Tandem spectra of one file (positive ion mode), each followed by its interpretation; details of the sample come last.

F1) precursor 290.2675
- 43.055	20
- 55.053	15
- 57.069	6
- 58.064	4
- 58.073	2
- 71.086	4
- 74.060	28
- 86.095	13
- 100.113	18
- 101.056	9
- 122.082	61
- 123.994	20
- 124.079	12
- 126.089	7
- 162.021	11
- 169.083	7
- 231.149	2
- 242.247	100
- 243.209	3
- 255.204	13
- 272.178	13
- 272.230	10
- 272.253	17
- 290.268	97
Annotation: C16H36NO3+; most likely C16H35NO3 as [M+H]+. No structure assigned. Confidence 0.79.
Peaks:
  43.055: C3H7+
  55.053: C4H7+
  57.069: C4H9+
  74.060: C3H8NO+
  86.095: C5H12N+
  100.113: C6H14N+
  122.082: C4H12NO3+
  242.247: C15H32NO+ (CH4O2 lost)
  290.268: C16H36NO3+ (precursor)

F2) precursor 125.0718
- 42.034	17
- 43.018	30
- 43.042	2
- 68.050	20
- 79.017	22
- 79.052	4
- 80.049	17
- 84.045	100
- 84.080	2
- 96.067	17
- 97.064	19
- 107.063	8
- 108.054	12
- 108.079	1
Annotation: Best ion formula, uncertain: C6H9N2O+. This scan alone may not settle the call. Confidence 0.87.
Peaks:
  42.034: C2H4N+ (C4H5NO lost)
  43.018: C2H3O+ (C4H6N2 lost)
  68.050: C4H6N+ (C2H3NO lost)
  79.017: C5H3O+ (CH6N2 lost)
  80.049: C5H6N+ (CH3NO lost)
  84.045: C4H6NO+ (C2H3N lost)

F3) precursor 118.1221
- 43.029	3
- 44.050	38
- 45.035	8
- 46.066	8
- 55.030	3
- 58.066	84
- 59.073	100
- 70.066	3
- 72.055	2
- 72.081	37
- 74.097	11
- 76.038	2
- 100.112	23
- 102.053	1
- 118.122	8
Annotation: Likely N,N-Diethylethanolamine, CCN(CC)CCO (C6H15NO, [M+H]+). Likely class: Organonitrogen compounds. Confidence 0.80.
Chance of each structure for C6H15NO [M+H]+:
  N,N-Diethylethanolamine, CCN(CC)CCO: 0.80
  something else: 0.20
Peaks:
  44.050: C2H6N+ (C4H10O lost)
  45.035: C2H5O+ (C4H11N lost)
  46.066: C2H8N+ (C4H8O lost)
  58.066: C3H8N+ (C3H8O lost)
  72.081: C4H10N+ (C2H6O lost)
  74.097: C4H12N+ (C2H4O lost)
  100.112: C6H14N+ (H2O lost)
  118.122: C6H16NO+ (precursor)

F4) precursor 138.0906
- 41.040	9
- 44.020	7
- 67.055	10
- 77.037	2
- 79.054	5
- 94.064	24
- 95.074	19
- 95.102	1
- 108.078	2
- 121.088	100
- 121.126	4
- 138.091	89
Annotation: C8H12NO+; most likely C8H11NO as [M+H]+. No structure assigned. Confidence 0.72.
Chance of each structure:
  2,4,6-Trimethylpyridine 1-oxide, Cc1cc(C)[n+]([O-])c(C)c1 as [M+H]+: 0.25
  1-hydroxy-2,4,5-trimethylpyridin-1-ium, Cc1cc(C)[n+](O)cc1C as [M]+: 0.13
  1-hydroxy-2,3,6-trimethylpyridin-1-ium, Cc1ccc(C)[n+](O)c1C as [M]+: 0.09
  1-hydroxy-2,3,4-trimethylpyridin-1-ium, Cc1cc[n+](O)c(C)c1C as [M]+: 0.07
  2,3,5-trimethyl-1-oxidopyridin-1-ium, Cc1cc(C)c(C)[n+]([O-])c1 as [M+H]+: 0.04
  something else: 0.42
Peaks:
  41.040: C3H5+ (C5H7NO lost)
  67.055: C5H7+ (C3H5NO lost)
  79.054: C6H7+ (C2H5NO lost)
  94.064: C6H8N+ (C2H4O lost)
  138.091: C8H12NO+ (precursor)

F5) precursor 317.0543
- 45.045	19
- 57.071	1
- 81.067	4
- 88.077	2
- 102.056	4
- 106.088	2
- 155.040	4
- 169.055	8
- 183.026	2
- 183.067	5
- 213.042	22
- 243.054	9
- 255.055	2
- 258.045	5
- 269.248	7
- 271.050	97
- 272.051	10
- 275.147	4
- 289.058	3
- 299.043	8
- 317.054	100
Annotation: Precursor loses CH2O2 to 271.050. Formula candidates: C10H13N4O6S+ (77% of fragment height). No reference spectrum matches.

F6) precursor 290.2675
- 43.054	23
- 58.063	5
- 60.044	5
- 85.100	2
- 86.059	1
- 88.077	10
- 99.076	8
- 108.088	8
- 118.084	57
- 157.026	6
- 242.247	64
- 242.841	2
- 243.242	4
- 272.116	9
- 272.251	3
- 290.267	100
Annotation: [M+H]+ of C16H35NO3; a weak lead is N,N-bis(2-hydroxyethyl)dodecan-1-amine oxide, CCCCCCCCCCCC[N+]([O-])(CCO)CCO or something close to it. Likely class: Organonitrogen compounds. This scan alone may not settle the call. Confidence 0.50.
Chance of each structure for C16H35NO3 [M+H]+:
  N,N-bis(2-hydroxyethyl)dodecan-1-amine oxide, CCCCCCCCCCCC[N+]([O-])(CCO)CCO: 0.50
  something else: 0.50
Peaks:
  43.054: C3H7+
  60.044: C2H6NO+
  88.077: C4H10NO+
  242.247: C15H32NO+ (CH4O2 lost)
  290.267: C16H36NO3+ (precursor)

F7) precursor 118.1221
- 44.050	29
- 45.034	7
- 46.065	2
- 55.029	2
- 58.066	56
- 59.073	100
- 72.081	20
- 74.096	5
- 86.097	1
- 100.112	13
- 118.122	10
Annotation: Likely N,N-Diethylethanolamine, CCN(CC)CCO (C6H15NO, [M+H]+). Likely class: Organonitrogen compounds. Confidence 0.80.
Chance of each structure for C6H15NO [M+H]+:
  N,N-Diethylethanolamine, CCN(CC)CCO: 0.80
  something else: 0.20
Peaks:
  44.050: C2H6N+ (C4H10O lost)
  45.034: C2H5O+ (C4H11N lost)
  58.066: C3H8N+ (C3H8O lost)
  72.081: C4H10N+ (C2H6O lost)
  74.096: C4H12N+ (C2H4O lost)
  100.112: C6H14N+ (H2O lost)
  118.122: C6H16NO+ (precursor)

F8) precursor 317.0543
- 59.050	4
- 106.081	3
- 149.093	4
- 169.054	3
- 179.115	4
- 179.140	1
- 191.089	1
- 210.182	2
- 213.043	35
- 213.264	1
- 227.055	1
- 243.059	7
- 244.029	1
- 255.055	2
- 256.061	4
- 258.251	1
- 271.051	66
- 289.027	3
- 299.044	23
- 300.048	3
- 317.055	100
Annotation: Precursor loses H2O to 299.044, CH2O2 to 271.051. Formula candidates: C10H13N4O6S+ (74% of fragment height). The first would be C10H12N4O6S as [M+H]+. Assuming C10H13N4O6S+: fragment formulas: 299.044 C10H11N4O5S+, 271.051 C9H11N4O4S+, 243.059 C9H11N2O6+, 59.050 C3H7O+. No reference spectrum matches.

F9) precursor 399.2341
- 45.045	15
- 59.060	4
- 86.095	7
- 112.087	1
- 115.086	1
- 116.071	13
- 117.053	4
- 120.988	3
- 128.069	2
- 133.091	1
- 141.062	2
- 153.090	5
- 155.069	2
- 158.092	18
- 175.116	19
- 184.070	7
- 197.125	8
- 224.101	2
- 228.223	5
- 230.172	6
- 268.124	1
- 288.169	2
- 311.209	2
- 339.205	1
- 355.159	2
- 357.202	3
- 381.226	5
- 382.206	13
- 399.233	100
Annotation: Precursor loses NH3 to 382.206, H2O to 381.226. By mass alone: 117.053 C5H9O3+, 116.071 C5H10NO2+, 86.095 C5H12N+, 59.060 C2H7N2+. Often a marker: 86.095 (leucine or isoleucine immonium); isomers are possible. Formula: undetermined. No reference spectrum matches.

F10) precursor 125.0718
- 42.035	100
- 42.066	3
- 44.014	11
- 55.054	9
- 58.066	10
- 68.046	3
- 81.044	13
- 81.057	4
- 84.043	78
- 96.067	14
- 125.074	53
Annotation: By mass alone: 58.066 C3H8N+, 55.054 C4H7+, 42.035 C2H4N+. Formula: undetermined. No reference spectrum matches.

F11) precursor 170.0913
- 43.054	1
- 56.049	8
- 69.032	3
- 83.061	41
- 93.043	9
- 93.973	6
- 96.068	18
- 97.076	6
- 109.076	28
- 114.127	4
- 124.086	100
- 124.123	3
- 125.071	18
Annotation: Likely 1-Methyl-L-histidine, Cn1cnc(CC(N)C(=O)O)c1 (C7H11N3O2, [M+H]+). Likely class: Carboxylic acids and derivatives. Confidence 0.86.
Chance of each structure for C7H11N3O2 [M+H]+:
  1-Methyl-L-histidine, Cn1cnc(CC(N)C(=O)O)c1: 0.86
  something else: 0.14
Peaks:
  56.049: C3H6N+
  83.061: C4H7N2+ (C3H5NO2 lost)
  93.043: C5H5N2+ (C2H7NO2 lost)
  97.076: C5H9N2+ (C2H3NO2 lost)
  109.076: C6H9N2+ (CH3NO2 lost)
  124.086: C6H10N3+ (CH2O2 lost)
  125.071: C6H9N2O+ (CH3NO lost)

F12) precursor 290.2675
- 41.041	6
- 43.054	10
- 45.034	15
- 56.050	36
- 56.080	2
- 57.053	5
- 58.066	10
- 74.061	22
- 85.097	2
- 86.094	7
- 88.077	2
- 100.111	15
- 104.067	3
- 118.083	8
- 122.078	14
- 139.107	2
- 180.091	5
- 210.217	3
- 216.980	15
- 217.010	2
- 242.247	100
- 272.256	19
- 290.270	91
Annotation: [M+H]+ of C16H35NO3; a weak lead is N,N-bis(2-hydroxyethyl)dodecan-1-amine oxide, CCCCCCCCCCCC[N+]([O-])(CCO)CCO or something close to it. Likely class: Organonitrogen compounds. Confidence 0.65.
Chance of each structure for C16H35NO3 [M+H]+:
  N,N-bis(2-hydroxyethyl)dodecan-1-amine oxide, CCCCCCCCCCCC[N+]([O-])(CCO)CCO: 0.65
  something else: 0.35
Peaks:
  43.054: C3H7+
  45.034: C2H5O+
  56.050: C3H6N+
  58.066: C3H8N+
  74.061: C3H8NO+
  100.111: C6H14N+
  242.247: C15H32NO+ (CH4O2 lost)
  272.256: C16H34NO2+ (H2O lost)
  290.270: C16H36NO3+ (precursor)

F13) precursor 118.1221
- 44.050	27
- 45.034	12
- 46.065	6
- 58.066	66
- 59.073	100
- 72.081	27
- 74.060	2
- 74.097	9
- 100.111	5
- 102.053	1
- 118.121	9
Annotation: Likely N,N-Diethylethanolamine, CCN(CC)CCO (C6H15NO, [M+H]+). Likely class: Organonitrogen compounds. Confidence 0.80.
Chance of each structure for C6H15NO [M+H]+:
  N,N-Diethylethanolamine, CCN(CC)CCO: 0.80
  something else: 0.20
Peaks:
  44.050: C2H6N+ (C4H10O lost)
  45.034: C2H5O+ (C4H11N lost)
  46.065: C2H8N+ (C4H8O lost)
  58.066: C3H8N+ (C3H8O lost)
  72.081: C4H10N+ (C2H6O lost)
  74.097: C4H12N+ (C2H4O lost)
  100.111: C6H14N+ (H2O lost)
  118.121: C6H16NO+ (precursor)

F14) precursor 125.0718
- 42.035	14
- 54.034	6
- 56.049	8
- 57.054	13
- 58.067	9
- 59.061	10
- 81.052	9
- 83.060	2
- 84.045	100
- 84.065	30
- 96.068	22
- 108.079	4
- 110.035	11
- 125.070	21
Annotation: Best ion formula, uncertain: C6H9N2O+. This scan alone may not settle the call. Confidence 0.82.
Peaks:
  42.035: C2H4N+ (C4H5NO lost)
  54.034: C3H4N+ (C3H5NO lost)
  56.049: C3H6N+ (C3H3NO lost)
  59.061: C2H7N2+ (C4H2O lost)
  84.045: C4H6NO+ (C2H3N lost)
  125.070: C6H9N2O+ (precursor)

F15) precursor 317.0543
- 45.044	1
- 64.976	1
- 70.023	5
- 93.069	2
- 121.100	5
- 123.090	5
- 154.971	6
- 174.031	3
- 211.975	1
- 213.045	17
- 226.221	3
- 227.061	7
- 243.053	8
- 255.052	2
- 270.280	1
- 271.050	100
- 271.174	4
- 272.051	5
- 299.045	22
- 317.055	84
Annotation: Precursor loses H2O to 299.045, CH2O2 to 271.050. Formula: undetermined. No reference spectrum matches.

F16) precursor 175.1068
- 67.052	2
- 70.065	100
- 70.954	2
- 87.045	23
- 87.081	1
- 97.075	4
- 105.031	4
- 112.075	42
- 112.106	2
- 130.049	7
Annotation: C7H15N2O3+; most likely C7H14N2O3 as [M+H]+. No structure assigned. Confidence 0.75.
Chance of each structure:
  N-acetylproline, CC(=O)N1CCCC1C(=O)O as [M+NH4]+: 0.16
  N-Alpha-Acetyl-Ornithine, CC(=O)NC(CCCN)C(=O)O as [M+H]+: 0.05
  2-[(4-amino-4-oxobutan-2-yl)amino]propanoic acid, CC(CC(N)=O)NC(C)C(=O)O as [M+H]+: 0.04
  something else: 0.75
Peaks:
  70.065: C4H8N+
  87.045: C4H7O2+ (C3H8N2O lost)
  112.075: C6H10NO+ (CH5NO2 lost)
  130.049: C5H8NO3+ (C2H7N lost)

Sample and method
Organism or sample type: Homo sapiens
Acquired on: 6545 Q-TOF LC/MS
Study design: The study tests how chromatographic conditions affect compound identification in untargeted metabolomics of human samples. HILIC and reversed-phase LC were compared while varying injection volume, sample dilution, gradient length and iterative acquisition.
Title: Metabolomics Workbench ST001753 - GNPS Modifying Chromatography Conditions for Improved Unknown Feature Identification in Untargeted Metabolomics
